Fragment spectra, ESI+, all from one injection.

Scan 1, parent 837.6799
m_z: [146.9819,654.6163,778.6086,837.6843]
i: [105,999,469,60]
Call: Likely the lipid SM 42:1;O2 (C47H95N2O6P, [M+Na]+). Estimated probability 0.83. Retention 24.4 min.
Peak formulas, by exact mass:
146.9819: C2H5NaO4P+
778.6086: C44H86NNaO6P+ (C3H9N lost)
837.6843: precursor

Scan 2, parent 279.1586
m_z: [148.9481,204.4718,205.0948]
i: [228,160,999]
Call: Best ion formula, uncertain: C16H23O4+. Much of the strong signal is not assigned to this ion. Retention 24.4 min.

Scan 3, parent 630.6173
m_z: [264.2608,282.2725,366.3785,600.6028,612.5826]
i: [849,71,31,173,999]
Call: Best ion formula, uncertain: C42H80NO2+. Retention 24.4 min.

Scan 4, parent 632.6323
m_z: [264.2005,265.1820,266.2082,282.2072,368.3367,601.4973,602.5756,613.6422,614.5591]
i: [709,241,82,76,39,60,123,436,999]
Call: The ion is C42H82NO2+. This scan alone may not settle the call. Much of the strong signal is not assigned to this ion. Retention 24.5 min.

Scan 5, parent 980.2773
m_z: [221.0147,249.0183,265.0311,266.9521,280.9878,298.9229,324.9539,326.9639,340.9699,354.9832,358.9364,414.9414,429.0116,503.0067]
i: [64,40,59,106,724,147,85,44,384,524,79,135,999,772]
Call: C45H51NNaO22+; most likely C45H51NO22 as [M+Na]+. No structure assigned. This scan alone may not settle the call. Estimated probability 0.84. Retention 24.6 min.
Peak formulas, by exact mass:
221.0147: C3H9O11+
265.0311: C10H10NaO7+
429.0116: C10H14NaO17+
503.0067: C19H12NaO15+

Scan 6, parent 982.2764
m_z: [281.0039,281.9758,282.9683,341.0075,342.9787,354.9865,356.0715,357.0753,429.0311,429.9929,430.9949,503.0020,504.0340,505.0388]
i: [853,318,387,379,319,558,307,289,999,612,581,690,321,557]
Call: Best ion formula, uncertain: C43H52NO25+. This scan alone may not settle the call. Estimated probability 0.66. Retention 24.6 min.
Peak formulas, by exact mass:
342.9787: C8H7O15+
357.0753: C22H13O5+
429.0311: C16H13O14+
430.9949: C11H11O18+
505.0388: C25H13O12+

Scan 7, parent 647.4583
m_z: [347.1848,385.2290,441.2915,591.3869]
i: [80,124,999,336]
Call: C42H64O3P+; most likely C42H63O3P as [M+H]+. No structure assigned. Likely class: Benzene and substituted derivatives. This scan alone may not settle the call. Estimated probability 0.79. Retention 24.6 min.
Chance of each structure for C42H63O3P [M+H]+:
Irgafos 168, CC(C)(C)c1ccc(OP(Oc2ccc(C(C)(C)C)cc2C(C)(C)C)Oc2ccc(C(C)(C)C)cc2C(C)(C)C)c(C(C)(C)C)c1: 0.27
tris(3,5-ditert-butylphenyl) phosphite, CC(C)(C)c1cc(OP(Oc2cc(C(C)(C)C)cc(C(C)(C)C)c2)Oc2cc(C(C)(C)C)cc(C(C)(C)C)c2)cc(C(C)(C)C)c1: 0.03
other: 0.70

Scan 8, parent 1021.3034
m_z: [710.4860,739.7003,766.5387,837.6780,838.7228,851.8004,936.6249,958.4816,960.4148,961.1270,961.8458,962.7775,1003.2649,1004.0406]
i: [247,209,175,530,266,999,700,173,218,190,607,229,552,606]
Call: Best ion formula, uncertain: C47H54N2NaO22+. Another ion of the same compound would help confirm this. Retention 24.6 min.

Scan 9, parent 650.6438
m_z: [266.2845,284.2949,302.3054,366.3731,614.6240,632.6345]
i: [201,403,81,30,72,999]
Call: Tentatively the lipid Cer 42:1;O2 (C42H83NO3, [M+H]+). Estimated probability 0.67. Retention 24.7 min.
Peak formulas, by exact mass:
266.2845: C18H36N+
284.2949: C18H38NO+
302.3054: C18H40NO2+
614.6240: C42H80NO+ (2 H2O lost)
632.6345: C42H82NO2+ (H2O lost)

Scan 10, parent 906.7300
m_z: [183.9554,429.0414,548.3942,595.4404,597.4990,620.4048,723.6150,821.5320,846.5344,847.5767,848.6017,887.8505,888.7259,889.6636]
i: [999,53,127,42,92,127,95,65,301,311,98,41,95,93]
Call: Best ion formula, uncertain: C54H101NO7P+. Likely class: Glycerophospholipids. This scan alone may not settle the call. Estimated probability 0.85. Retention 24.8 min.
Peak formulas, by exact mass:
597.4990: C36H70O4P+

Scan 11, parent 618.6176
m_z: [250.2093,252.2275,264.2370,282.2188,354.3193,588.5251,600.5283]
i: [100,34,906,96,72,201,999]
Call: The ion is C41H80NO2+. This scan alone may not settle the call. Much of the strong signal is not assigned to this ion. Retention 24.9 min.

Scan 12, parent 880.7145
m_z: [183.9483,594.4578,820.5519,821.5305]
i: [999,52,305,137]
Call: Best ion formula, uncertain: C52H99NO7P+. This scan alone may not settle the call. Much of the strong signal is not assigned to this ion. Retention 24.9 min.

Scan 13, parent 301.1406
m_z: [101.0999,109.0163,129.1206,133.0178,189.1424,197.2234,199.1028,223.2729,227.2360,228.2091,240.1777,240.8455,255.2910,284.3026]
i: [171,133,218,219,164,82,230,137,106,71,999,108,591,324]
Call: Best ion formula, uncertain: C16H22NaO4+. This scan alone may not settle the call. Much of the strong signal is not assigned to this ion. Retention 25.0 min.

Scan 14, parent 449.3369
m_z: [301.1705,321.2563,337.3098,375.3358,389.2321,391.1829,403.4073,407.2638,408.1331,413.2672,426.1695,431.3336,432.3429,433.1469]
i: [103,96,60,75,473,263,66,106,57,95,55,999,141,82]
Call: Best ion formula, uncertain: C26H45N2O4+. Much of the strong signal is not assigned to this ion. Retention 25.0 min.

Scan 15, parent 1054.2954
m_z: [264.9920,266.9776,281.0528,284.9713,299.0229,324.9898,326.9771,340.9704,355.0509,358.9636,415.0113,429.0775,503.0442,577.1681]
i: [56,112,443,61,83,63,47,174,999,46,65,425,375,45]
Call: Likely siloxane background ion. This scan alone may not settle the call. Estimated probability 0.93. Retention 25.0 min.

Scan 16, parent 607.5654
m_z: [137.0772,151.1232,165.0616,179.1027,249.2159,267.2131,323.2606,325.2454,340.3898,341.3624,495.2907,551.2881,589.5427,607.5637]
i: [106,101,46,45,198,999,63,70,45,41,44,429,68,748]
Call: Best ion formula, uncertain: C39H75O4+. This scan alone may not settle the call. Retention 25.0 min.

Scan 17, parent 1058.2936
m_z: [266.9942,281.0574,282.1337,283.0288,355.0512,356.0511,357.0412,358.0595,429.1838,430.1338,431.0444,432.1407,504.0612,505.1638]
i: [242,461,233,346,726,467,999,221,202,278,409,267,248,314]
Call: Likely siloxane background ion. This scan alone may not settle the call. Estimated probability 0.93. Retention 25.1 min.

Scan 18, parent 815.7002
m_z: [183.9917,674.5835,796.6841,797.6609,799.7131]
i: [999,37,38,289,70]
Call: Tentatively the lipid SM 42:1;O2 (C47H95N2O6P, [M+H]+). This scan alone may not settle the call. Estimated probability 0.62. Retention 25.1 min.
Peak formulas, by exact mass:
183.9917: C7H5O4P+•

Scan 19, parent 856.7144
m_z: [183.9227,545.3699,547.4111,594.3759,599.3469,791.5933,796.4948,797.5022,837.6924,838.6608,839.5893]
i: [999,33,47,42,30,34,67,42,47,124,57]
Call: Best ion formula, uncertain: C50H99NO7P+. This scan alone may not settle the call. Much of the strong signal is not assigned to this ion. Retention 25.1 min.

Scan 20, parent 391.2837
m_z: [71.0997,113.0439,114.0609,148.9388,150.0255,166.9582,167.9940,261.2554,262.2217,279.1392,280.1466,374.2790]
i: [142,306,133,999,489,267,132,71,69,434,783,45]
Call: The ion is C24H39O4+. This scan alone may not settle the call. Much of the strong signal is not assigned to this ion. Retention 25.1 min.

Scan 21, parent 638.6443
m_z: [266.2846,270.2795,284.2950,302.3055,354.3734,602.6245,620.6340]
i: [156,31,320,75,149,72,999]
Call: Likely the lipid Cer 41:0;O2 (C41H83NO3, [M+H]+). Estimated probability 0.82. Retention 25.2 min.
Peak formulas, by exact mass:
266.2846: C18H36N+
284.2950: C18H38NO+
302.3055: C18H40NO2+
354.3734: C23H48NO+
602.6245: C41H80NO+ (2 H2O lost)
620.6340: C41H82NO2+ (H2O lost)

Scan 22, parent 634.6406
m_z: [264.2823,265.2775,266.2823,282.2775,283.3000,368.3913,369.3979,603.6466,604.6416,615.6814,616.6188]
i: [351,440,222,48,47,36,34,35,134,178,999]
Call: Best ion formula, uncertain: C42H82NO2+. What was isolated is the M+2 isotope of that ion. Retention 25.3 min.

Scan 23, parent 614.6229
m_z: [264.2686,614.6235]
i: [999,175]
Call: Likely the lipid Cer 42:1;O2 (C42H83NO3, [M+H-2H2O]+). Estimated probability 0.88. Retention 25.3 min.
Peak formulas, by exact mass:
264.2686: C18H34N+
614.6235: precursor

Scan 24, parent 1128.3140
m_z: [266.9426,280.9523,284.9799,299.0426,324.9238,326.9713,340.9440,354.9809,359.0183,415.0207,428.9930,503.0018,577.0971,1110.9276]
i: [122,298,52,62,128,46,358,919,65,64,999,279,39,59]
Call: Likely siloxane background ion. This scan alone may not settle the call. Estimated probability 0.93. Retention 25.4 min.

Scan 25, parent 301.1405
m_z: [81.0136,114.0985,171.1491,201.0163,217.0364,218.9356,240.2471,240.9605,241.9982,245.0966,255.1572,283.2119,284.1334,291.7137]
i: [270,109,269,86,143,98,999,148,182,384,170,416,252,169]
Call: Best ion formula, uncertain: C16H22NaO4+. This scan alone may not settle the call. Much of the strong signal is not assigned to this ion. Retention 25.5 min.

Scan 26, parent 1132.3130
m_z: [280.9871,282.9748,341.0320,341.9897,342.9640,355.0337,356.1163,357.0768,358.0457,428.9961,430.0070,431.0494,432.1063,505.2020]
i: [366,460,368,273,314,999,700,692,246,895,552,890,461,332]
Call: Likely siloxane background ion. This scan alone may not settle the call. Estimated probability 0.93. Retention 25.5 min.

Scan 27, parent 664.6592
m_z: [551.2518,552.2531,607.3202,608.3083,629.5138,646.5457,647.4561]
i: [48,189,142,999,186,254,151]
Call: The ion is C43H86NO3+. This scan alone may not settle the call. Much of the strong signal is not assigned to this ion. Retention 25.5 min.

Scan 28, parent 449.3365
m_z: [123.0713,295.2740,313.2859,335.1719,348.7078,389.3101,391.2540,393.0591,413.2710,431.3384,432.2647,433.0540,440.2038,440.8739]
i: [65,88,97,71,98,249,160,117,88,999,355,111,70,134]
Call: Best ion formula, uncertain: C26H45N2O4+. Much of the strong signal is not assigned to this ion. Retention 25.6 min.

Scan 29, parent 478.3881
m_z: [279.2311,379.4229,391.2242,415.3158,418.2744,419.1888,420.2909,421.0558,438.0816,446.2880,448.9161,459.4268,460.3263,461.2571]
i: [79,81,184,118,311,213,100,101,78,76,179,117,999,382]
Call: Best ion formula, uncertain: C29H52NO4+. Much of the strong signal is not assigned to this ion. Retention 25.7 min.

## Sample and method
Source: Homo sapiens
Mass spectrometer: LTQ Velos ETD
Material: blood plasma
Method: LC-MS/MS lipidomics positive mode
Clinical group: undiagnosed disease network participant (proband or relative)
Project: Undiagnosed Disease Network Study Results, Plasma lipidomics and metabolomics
